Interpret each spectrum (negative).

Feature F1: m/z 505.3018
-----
505.3017	770 precursor
447.2515	40
421.2286	33
279.2335	136 C18H31O2-
267.0726	33
256.2359	90
255.2326	1000 C16H31O2-
249.0615	157 C9H13O8-
175.0227	34
113.0233	214
99.0076	73
95.0126	47
87.0076	49
85.0282	130
80.9641	72
75.0075	141
72.9916	40
71.0126	126
59.0125	114
-----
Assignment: Ion formula probably C25H45O10-. This spectrum alone may not be enough to confirm it. Energy setting: 27.5.
Structure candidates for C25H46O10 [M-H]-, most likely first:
  CCCCCCCCCCCCCCCC(=O)OCC(O)COC1OC(C(=O)O)C(O)C(O)C1O (in silico) 7%
  CCCCCCCCCCCCCCCC(=O)OCC(CO)OC1OC(C(=O)O)C(O)C(O)C1O (in silico) 3%
  something else 90%

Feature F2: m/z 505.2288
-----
253.0924	102 C9H17O8-
210.1210	52
209.1178	1000 C12H17O3-
161.0441	47
113.0233	80
101.0232	142
89.0232	75
85.0283	72
73.0282	47
71.0125	163
59.0125	354
-----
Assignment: Ion formula probably C23H37O12-. This spectrum alone may not be enough to confirm it. Energy setting: 27.5.
Structure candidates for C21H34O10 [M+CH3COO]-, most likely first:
  CC1(C)C2CC=C(COC3OC(COC4OC(CO)C(O)C4O)C(O)C(O)C3O)C1C2 9%
  CC1(C)C2C=C(COC3OC(COC4OCC(O)(CO)C4O)C(O)C(O)C3O)CC1C2 8%
  C=C1C(OC2OC(COC3OCC(O)(CO)C3O)C(O)C(O)C2O)CC2CC1C2(C)C 7%
  CC1(C)C2CC=C(COC3OC(COC4OCC(O)C(O)C4O)C(O)C(O)C3O)C1C2 5%
  something else 71%

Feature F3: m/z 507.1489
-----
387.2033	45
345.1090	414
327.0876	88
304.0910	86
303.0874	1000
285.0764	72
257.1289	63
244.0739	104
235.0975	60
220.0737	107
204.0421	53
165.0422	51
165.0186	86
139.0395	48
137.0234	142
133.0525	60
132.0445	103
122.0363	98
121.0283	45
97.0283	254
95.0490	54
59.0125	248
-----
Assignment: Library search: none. Candidate ion formulas, none certain: C21H27N6O5S2- (score 0.20, explains 100%). Small ions: 165.0422 C6H5N4O2-, 133.0525 C6H5N4-, 122.0363 C5H4N3O-. Energy setting: 27.5.

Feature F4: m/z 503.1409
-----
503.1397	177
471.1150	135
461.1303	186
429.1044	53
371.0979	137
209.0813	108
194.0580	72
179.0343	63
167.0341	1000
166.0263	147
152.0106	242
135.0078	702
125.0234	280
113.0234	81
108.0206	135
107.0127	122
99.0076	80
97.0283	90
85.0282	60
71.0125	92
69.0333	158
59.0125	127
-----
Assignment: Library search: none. No formula scored well. Precursor loses CH4O to 471.1150, C2H2O to 461.1303. Small ions: 166.0263 C6H4N3O3-, 108.0206 C4H2N3O-. Energy setting: 27.5.

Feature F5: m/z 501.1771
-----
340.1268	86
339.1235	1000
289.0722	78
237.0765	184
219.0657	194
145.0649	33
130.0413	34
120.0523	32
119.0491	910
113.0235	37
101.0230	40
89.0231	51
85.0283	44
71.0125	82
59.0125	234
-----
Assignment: C26H29O10-; most likely C26H30O10 as [M-H]-. No structure assigned. Energy setting: 27.5.

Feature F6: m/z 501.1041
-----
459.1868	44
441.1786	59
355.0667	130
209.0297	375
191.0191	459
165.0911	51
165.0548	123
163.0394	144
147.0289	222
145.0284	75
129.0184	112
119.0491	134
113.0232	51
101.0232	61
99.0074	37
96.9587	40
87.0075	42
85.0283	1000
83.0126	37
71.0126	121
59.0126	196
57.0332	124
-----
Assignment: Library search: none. No formula scored well. Energy setting: 27.5.

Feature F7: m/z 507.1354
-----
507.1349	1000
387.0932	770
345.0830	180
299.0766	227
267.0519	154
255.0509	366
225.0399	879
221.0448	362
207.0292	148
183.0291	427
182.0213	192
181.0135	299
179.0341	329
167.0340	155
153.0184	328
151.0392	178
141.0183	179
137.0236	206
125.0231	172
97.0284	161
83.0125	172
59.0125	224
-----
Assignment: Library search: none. No formula scored well. Precursor loses C6H10O5 to 345.0830, C12H20O10 to 183.0291. Energy setting: 27.5.

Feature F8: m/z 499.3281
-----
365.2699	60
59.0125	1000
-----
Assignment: Ion formula probably C27H47O8-. Energy setting: 27.5.

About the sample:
Species named by the depositors: Artocarpus heterophyllus
Instrument: Q Exactive
Project: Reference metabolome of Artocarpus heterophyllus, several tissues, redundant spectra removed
